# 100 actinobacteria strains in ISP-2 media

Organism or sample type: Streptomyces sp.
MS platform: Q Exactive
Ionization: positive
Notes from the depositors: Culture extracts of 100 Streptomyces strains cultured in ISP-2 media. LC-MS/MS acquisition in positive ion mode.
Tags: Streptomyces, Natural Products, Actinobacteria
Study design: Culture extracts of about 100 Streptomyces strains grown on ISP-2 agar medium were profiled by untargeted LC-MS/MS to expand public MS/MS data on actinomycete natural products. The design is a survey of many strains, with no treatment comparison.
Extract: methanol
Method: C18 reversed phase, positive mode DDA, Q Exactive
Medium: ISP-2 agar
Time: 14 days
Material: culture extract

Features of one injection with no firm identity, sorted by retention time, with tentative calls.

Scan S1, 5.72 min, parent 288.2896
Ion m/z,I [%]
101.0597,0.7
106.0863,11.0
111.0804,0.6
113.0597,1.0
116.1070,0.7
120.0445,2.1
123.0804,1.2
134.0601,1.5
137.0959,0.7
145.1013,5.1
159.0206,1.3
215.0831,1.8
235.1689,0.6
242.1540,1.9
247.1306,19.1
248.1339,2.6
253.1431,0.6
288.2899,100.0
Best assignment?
The ion is C17H38NO2+.

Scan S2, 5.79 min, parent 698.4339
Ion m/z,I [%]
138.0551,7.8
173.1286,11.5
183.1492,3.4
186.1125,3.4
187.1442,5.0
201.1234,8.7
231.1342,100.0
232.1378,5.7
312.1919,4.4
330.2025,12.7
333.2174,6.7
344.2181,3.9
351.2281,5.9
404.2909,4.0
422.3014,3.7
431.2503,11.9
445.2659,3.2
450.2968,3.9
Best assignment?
Best ion formula, uncertain: C34H60N5O10+. This ion alone may not settle the call. Confidence 0.84.
Peak assignments: m/z 431.2503 C19H35N4O7+ | m/z 351.2281 C19H31N2O4+ | m/z 333.2174 C19H29N2O3+ | m/z 330.2025 C15H28N3O5+ | m/z 312.1919 C15H26N3O4+ | m/z 231.1342 C10H19N2O4+ | m/z 187.1442 C9H19N2O2+ | m/z 173.1286 C8H17N2O2+ | m/z 138.0551 C7H8NO2+

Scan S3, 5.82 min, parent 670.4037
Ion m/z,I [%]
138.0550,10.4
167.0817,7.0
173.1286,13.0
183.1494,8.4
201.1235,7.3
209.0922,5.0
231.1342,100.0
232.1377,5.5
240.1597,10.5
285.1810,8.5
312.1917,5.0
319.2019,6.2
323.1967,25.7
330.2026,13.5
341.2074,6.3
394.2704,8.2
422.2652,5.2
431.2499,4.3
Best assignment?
Best ion formula, uncertain: C32H56N5O10+. Confidence 0.75.
Peak assignments: m/z 431.2499 C19H35N4O7+ | m/z 422.2652 C22H36N3O5+ | m/z 394.2704 C21H36N3O4+ | m/z 341.2074 C17H29N2O5+ | m/z 330.2026 C15H28N3O5+ | m/z 323.1967 C17H27N2O4+ | m/z 319.2019 C18H27N2O3+ | m/z 312.1917 C15H26N3O4+ | m/z 285.1810 C14H25N2O4+ | m/z 240.1597 C13H22NO3+ | m/z 231.1342 C10H19N2O4+ | m/z 209.0922 C10H13N2O3+ | m/z 183.1494 C10H19N2O+ | m/z 173.1286 C8H17N2O2+ | m/z 167.0817 C8H11N2O2+ | m/z 138.0550 C7H8NO2+

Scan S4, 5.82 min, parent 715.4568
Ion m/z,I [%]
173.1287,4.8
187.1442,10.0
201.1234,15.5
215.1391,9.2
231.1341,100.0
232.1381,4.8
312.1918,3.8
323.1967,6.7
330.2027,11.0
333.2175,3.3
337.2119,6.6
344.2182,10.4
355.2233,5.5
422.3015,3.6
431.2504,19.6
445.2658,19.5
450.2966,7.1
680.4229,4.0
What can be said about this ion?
Likely formula C34H59N5O10 ([M+NH4]+, ion C34H63N6O10+). Confidence 0.89.
Peak assignments: m/z 680.4229 C34H58N5O9+ loss of H2O + NH3 | m/z 450.2966 C24H40N3O5+ | m/z 445.2658 C20H37N4O7+ | m/z 431.2504 C19H35N4O7+ | m/z 344.2182 C16H30N3O5+ | m/z 337.2119 C18H29N2O4+ | m/z 330.2027 C15H28N3O5+ | m/z 323.1967 C17H27N2O4+ | m/z 231.1341 C10H19N2O4+ | m/z 215.1391 C10H19N2O3+ | m/z 187.1442 C9H19N2O2+ | m/z 173.1287 C8H17N2O2+

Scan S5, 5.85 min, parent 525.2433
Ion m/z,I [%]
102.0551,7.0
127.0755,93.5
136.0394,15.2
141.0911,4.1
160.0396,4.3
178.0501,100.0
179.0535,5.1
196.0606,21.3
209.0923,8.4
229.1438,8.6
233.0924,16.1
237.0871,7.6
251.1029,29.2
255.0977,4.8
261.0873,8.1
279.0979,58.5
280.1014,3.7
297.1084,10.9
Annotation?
Fragments with one fitting formula: 127.0755 C7H11O2+, 102.0551 C4H8NO2+. Tentative formulas, best first: C25H37N2O10+ (score 0.12, explains 92%). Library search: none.

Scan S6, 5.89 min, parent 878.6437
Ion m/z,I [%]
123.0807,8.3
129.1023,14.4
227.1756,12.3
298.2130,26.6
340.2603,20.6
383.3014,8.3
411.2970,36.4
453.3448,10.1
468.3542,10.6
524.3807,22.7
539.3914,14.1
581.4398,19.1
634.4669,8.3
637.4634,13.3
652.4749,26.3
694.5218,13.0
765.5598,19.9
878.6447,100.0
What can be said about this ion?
Fragments with one fitting formula: 129.1023 C6H13N2O+, 123.0807 C8H11O+. No confident formula. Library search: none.

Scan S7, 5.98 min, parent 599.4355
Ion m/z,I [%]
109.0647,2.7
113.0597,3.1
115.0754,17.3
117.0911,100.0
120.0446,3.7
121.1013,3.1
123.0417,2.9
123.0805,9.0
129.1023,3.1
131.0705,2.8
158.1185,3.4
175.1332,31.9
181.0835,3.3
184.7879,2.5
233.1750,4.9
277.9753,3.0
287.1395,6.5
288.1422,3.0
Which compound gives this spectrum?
Tentatively PPG (10), CC(O)COC(C)COC(C)COC(C)COC(C)COC(C)COC(C)COC(C)COC(C)COC(C)CO (C30H62O11, [M+H]+). Confidence 0.50.
Ranked candidates for C30H62O11 [M+H]+: PPG (10), CC(O)COC(C)COC(C)COC(C)COC(C)COC(C)COC(C)COC(C)COC(C)COC(C)CO (0.50) | not listed (0.50)
Peak assignments: m/z 233.1750 C12H25O4+ | m/z 175.1332 C9H19O3+ | m/z 123.0805 C8H11O+ | m/z 117.0911 C6H13O2+ | m/z 115.0754 C6H11O2+

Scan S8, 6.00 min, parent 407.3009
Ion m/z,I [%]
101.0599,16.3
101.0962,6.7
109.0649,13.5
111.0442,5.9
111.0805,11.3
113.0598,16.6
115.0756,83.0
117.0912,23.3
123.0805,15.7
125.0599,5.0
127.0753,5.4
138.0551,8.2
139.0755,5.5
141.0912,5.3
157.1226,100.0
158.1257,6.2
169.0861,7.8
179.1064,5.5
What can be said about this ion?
Best ion formula, uncertain: C21H43O7+. Confidence 0.58.
Peak assignments: m/z 179.1064 C11H15O2+ | m/z 169.0861 C9H13O3+ | m/z 157.1226 C9H17O2+ | m/z 141.0912 C8H13O2+ | m/z 139.0755 C8H11O2+ | m/z 127.0753 C7H11O2+ | m/z 125.0599 C7H9O2+ | m/z 123.0805 C8H11O+ | m/z 117.0912 C6H13O2+ | m/z 115.0756 C6H11O2+ | m/z 113.0598 C6H9O2+ | m/z 111.0805 C7H11O+ | m/z 111.0442 C6H7O2+ | m/z 109.0649 C7H9O+ | m/z 101.0962 C6H13O+ | m/z 101.0599 C5H9O2+

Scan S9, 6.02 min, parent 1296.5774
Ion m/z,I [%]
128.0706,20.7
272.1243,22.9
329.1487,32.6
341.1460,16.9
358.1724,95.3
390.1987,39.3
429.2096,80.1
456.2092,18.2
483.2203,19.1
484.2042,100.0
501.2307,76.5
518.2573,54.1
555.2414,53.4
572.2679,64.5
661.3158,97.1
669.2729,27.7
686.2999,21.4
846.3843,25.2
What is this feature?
Fragments with one fitting formula: 128.0706 C6H10NO2+. No confident formula. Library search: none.

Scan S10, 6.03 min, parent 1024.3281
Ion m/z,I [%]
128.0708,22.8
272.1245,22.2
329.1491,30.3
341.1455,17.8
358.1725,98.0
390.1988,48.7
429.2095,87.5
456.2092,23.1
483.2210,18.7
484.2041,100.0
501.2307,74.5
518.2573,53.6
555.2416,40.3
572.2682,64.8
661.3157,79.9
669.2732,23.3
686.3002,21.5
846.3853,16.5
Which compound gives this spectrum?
Fragments with one fitting formula: 128.0708 C6H10NO2+. No confident formula. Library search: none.

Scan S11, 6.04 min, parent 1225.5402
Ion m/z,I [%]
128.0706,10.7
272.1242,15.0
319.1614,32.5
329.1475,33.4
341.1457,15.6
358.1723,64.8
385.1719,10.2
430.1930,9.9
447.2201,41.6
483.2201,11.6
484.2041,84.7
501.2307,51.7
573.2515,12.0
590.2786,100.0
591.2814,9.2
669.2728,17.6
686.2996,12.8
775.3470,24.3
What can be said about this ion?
Fragments with one fitting formula: 128.0706 C6H10NO2+. No confident formula. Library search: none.

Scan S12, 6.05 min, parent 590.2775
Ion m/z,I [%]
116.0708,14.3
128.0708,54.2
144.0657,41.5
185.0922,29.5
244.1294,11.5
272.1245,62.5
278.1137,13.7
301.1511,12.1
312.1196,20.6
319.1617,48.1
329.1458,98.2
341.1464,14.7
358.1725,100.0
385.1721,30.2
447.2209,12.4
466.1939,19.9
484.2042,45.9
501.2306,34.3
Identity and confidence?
Fragments with one fitting formula: 144.0657 C6H10NO3+, 128.0708 C6H10NO2+, 116.0708 C5H10NO2+. No confident formula. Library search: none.

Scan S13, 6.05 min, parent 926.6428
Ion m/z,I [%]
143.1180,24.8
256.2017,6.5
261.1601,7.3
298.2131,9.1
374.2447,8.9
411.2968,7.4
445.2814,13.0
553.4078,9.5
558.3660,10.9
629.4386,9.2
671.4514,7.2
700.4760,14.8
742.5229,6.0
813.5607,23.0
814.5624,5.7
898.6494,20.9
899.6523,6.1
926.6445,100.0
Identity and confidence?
Precursor loses CO to 898.6494. Fragments with one fitting formula: 143.1180 C7H15N2O+. No confident formula. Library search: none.

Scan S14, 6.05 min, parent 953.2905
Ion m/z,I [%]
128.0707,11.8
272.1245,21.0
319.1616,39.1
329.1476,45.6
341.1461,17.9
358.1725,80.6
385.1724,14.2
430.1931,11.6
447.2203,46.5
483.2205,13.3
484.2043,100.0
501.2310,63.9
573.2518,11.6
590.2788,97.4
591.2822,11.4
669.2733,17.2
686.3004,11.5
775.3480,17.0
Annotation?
Fragments with one fitting formula: 128.0707 C6H10NO2+. No confident formula. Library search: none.

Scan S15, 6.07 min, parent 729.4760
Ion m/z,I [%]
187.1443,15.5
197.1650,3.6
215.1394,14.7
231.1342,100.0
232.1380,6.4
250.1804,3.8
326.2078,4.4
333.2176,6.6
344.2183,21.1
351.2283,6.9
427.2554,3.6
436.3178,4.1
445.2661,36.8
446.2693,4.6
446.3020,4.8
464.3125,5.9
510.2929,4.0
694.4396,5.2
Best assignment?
No confident formula. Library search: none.

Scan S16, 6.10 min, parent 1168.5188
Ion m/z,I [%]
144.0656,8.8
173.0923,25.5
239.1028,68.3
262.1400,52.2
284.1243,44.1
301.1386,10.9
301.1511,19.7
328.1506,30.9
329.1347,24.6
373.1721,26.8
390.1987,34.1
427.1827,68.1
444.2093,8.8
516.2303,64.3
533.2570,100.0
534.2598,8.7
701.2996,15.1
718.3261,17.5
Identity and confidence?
Fragments with one fitting formula: 173.0923 C7H13N2O3+, 144.0656 C6H10NO3+. No confident formula. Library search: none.

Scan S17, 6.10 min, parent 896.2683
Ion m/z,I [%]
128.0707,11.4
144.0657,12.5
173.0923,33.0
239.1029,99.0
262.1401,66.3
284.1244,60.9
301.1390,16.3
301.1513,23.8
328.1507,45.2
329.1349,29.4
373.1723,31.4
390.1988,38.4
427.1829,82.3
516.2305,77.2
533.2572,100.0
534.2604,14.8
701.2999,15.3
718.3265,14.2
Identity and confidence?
Fragments with one fitting formula: 173.0923 C7H13N2O3+, 144.0657 C6H10NO3+, 128.0707 C6H10NO2+. No confident formula. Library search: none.

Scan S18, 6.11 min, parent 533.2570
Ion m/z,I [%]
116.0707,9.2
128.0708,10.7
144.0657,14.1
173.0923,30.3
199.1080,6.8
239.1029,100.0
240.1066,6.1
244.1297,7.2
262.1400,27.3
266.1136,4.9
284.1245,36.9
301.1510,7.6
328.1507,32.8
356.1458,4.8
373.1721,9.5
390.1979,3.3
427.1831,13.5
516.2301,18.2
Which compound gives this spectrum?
Likely formula C21H36N6O10 ([M+H]+, ion C21H37N6O10+). Confidence 0.73.
Peak assignments: m/z 516.2301 C21H34N5O10+ loss of NH3 | m/z 427.1831 C18H27N4O8+ loss of C3H10N2O2 | m/z 373.1721 C15H25N4O7+ loss of C6H12N2O3 | m/z 356.1458 C15H22N3O7+ loss of C6H15N3O3 | m/z 328.1507 C14H22N3O6+ | m/z 301.1510 C12H21N4O5+ | m/z 284.1245 C12H18N3O5+ | m/z 266.1136 C12H16N3O4+ | m/z 262.1400 C10H20N3O5+ | m/z 244.1297 C10H18N3O4+ | m/z 239.1029 C11H15N2O4+ | m/z 199.1080 C9H15N2O3+ | m/z 173.0923 C7H13N2O3+ | m/z 144.0657 C6H10NO3+ | m/z 128.0708 C6H10NO2+ | m/z 116.0707 C5H10NO2+

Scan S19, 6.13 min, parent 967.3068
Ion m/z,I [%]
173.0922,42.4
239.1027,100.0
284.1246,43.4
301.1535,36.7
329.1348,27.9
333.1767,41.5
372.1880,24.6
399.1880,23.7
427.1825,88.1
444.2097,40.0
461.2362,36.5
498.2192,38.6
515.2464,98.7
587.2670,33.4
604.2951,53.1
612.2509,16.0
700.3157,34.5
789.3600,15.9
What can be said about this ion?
Fragments with one fitting formula: 173.0922 C7H13N2O3+. No confident formula. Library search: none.

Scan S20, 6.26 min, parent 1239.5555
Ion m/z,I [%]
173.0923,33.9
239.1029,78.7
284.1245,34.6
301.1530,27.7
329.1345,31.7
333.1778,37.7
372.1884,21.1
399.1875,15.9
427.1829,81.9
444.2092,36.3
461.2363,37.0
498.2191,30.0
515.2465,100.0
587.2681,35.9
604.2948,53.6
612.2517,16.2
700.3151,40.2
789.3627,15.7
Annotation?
Fragments with one fitting formula: 173.0923 C7H13N2O3+. No confident formula. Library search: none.

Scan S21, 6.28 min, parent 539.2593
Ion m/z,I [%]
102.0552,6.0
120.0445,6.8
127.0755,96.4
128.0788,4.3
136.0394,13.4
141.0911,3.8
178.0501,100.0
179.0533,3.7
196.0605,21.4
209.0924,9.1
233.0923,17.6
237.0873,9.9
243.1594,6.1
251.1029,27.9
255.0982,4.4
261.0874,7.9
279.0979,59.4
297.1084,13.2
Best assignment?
Likely formula C26H38N2O10 ([M+H]+, ion C26H39N2O10+). Confidence 0.73.
Peak assignments: m/z 297.1084 C13H17N2O6+ | m/z 279.0979 C13H15N2O5+ | m/z 261.0874 C13H13N2O4+ | m/z 255.0982 C11H15N2O5+ | m/z 251.1029 C12H15N2O4+ | m/z 243.1594 C13H23O4+ | m/z 237.0873 C11H13N2O4+ | m/z 233.0923 C12H13N2O3+ | m/z 209.0924 C10H13N2O3+ | m/z 196.0605 C9H10NO4+ | m/z 178.0501 C9H8NO3+ | m/z 136.0394 C7H6NO2+ | m/z 127.0755 C7H11O2+ | m/z 120.0445 C7H6NO+ | m/z 102.0552 C4H8NO2+

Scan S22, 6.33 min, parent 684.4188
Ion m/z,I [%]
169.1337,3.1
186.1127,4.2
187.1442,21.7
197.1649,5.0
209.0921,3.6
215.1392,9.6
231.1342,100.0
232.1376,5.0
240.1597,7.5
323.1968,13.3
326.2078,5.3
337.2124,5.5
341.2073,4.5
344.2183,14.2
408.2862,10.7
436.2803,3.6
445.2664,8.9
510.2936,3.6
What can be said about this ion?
Tentative formulas, best first: C36H59N3NaO8+ (score 0.78, explains 96%). If right, neutral C36H59N3O8, [M+Na]+. Assuming C36H59N3NaO8+: fragment formulas: 445.2664 C23H38N2NaO5+, 344.2183 C16H30N3O5+, 341.2073 C17H29N2O5+, 337.2124 C18H29N2O4+, 326.2078 C16H28N3O4+, 323.1968 C17H27N2O4+, 240.1597 C13H22NO3+, 231.1342 C10H19N2O4+, 215.1392 C10H19N2O3+, 197.1649 C11H21N2O+, 187.1442 C9H19N2O2+, 186.1127 C9H16NO3+. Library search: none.

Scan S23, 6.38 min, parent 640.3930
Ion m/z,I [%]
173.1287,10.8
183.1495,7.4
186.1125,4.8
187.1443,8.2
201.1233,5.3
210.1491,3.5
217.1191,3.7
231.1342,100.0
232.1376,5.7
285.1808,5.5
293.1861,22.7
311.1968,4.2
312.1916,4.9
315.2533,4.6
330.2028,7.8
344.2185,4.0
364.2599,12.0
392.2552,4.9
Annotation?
Tentative formulas, best first: C34H55N3NaO7+ (score 0.75, explains 96%); C31H54N5O9+ (score 0.13, explains 96%). If right, neutral C34H55N3O7, [M+Na]+. Assuming C34H55N3NaO7+: fragments: 364.2599 C20H34N3O3+, 330.2028 C15H28N3O5+, 315.2533 C18H35O4+, 312.1916 C15H26N3O4+, 311.1968 C16H27N2O4+, 293.1861 C16H25N2O3+, 285.1808 C14H25N2O4+, 231.1342 C10H19N2O4+, 187.1443 C9H19N2O2+, 186.1125 C9H16NO3+, 183.1495 C10H19N2O+, 173.1287 C8H17N2O2+. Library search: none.

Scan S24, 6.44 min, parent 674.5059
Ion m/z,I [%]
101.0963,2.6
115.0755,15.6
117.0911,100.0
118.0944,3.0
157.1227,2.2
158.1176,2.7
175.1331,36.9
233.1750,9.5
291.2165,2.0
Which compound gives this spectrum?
Likely PPG (11), CC(O)COC(C)COC(C)COC(C)COC(C)COC(C)COC(C)COC(C)COC(C)COC(C)COC(C)CO (C33H68O12, [M+NH4]+). Confidence 0.71.
Ranked candidates for C33H68O12 [M+NH4]+: PPG (11), CC(O)COC(C)COC(C)COC(C)COC(C)COC(C)COC(C)COC(C)COC(C)COC(C)COC(C)CO (0.71) | not listed (0.29)
Peak assignments: m/z 233.1750 C12H25O4+ | m/z 175.1331 C9H19O3+ | m/z 117.0911 C6H13O2+ | m/z 115.0755 C6H11O2+

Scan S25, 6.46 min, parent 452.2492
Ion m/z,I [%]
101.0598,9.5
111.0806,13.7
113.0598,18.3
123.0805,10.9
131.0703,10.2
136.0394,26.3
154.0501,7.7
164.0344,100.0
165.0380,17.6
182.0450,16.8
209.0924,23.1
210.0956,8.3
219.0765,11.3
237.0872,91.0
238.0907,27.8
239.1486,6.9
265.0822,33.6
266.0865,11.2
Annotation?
Fragments with one fitting formula: 154.0501 C7H8NO3+, 131.0703 C6H11O3+, 123.0805 C8H11O+, 113.0598 C6H9O2+, 111.0806 C7H11O+, 101.0598 C5H9O2+. No confident formula. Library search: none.
